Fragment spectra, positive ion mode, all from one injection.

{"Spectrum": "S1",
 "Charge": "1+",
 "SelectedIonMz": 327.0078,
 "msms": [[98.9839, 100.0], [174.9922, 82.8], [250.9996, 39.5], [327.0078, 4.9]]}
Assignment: Ion formula probably C9H19Cl3O4P+. RT = 6.4 min

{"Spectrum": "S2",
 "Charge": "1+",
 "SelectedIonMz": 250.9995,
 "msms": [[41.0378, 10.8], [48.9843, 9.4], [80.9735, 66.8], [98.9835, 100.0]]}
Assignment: [M+H]+ of C6H13Cl2O4P; best candidate, uncertain: Bis-(1-chloro-2-propyl) phosphate, CC(CCl)OP(=O)(O)OC(C)CCl. Class: Organic phosphoric acids and derivatives. RT = 6.4 min.
Candidates for C6H13Cl2O4P [M+H]+, with the chance of each: Bis-(1-chloro-2-propyl) phosphate, CC(CCl)OP(=O)(O)OC(C)CCl, p=55%; bis(2-chloropropan-2-yl) hydrogen phosphate, CC(C)(Cl)OP(=O)(O)OC(C)(C)Cl, p=4%; bis(2-chloropropyl) hydrogen phosphate, CC(Cl)COP(=O)(O)OCC(C)Cl, p=3%; none of these, p=38%

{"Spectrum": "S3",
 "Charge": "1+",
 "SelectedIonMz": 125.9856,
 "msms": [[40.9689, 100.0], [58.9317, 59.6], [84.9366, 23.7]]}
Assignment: Reads as inorganic or metal-containing ion. This scan alone may not settle the call. RT = 6.6 min

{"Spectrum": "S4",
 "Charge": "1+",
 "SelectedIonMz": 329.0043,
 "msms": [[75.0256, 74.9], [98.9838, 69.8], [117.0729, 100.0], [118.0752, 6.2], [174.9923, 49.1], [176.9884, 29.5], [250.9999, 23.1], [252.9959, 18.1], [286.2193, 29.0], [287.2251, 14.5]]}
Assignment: Ion formula probably C9H19Cl3O4P+. What was isolated is the M+2 isotope of that ion. RT = 6.7 min

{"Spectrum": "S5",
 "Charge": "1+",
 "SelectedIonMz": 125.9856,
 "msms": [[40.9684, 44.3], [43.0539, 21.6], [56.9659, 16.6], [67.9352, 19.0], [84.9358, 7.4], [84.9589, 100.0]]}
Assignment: Reads as inorganic or metal-containing ion. RT = 6.8 min

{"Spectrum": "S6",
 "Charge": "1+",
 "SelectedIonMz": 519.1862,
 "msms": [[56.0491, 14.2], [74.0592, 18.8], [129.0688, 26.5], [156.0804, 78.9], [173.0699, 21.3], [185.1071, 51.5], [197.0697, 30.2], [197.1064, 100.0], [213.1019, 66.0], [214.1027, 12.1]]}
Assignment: Probably not a sample metabolite as such: calcium adduct ion, CaC17H39N2O11S+. RT = 7.0 min

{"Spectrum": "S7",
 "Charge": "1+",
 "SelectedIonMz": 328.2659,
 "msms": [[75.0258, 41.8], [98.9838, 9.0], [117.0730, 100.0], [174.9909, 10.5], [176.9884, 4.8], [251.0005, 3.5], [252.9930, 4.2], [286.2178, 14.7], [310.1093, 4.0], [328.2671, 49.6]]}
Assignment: Mass differences fit C3H6 to 286.2178. Candidate ion formulas, none certain: C19H38NOS+ (54% of fragment height). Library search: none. RT = 7.0 min

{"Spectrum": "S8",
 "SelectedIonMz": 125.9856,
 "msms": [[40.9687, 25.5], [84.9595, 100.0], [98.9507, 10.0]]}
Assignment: Reads as inorganic or metal-containing ion. This scan alone may not settle the call. RT = 7.4 min

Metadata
Organism: Penicillium atrosanguineum
Mass spectrometer: 6545 Q-TOF LC/MS
Preparation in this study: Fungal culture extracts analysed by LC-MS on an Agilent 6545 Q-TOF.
Study design: Penicillium atrosanguineum was grown on various growth media and carbon sources to find what triggers production of the radical phoenicin. Extracts were analysed by LC-MS and molecular networking.
Title: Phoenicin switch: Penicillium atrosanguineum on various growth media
